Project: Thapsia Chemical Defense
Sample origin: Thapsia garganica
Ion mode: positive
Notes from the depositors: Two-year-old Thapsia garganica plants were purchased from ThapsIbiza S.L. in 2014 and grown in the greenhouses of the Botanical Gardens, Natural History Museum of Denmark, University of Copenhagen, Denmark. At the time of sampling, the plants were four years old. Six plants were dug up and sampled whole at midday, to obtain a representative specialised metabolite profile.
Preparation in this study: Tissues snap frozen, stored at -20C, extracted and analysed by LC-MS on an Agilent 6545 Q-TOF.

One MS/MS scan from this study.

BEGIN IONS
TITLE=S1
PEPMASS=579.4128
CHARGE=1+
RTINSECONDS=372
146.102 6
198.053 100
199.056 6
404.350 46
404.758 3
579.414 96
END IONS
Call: Likely the lipid PE O-24:2 (C29H56NO7P, [M+NH4]+). (p = 0.79).
Peak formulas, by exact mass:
  579.414: precursor
  404.350: C26H46NO2+
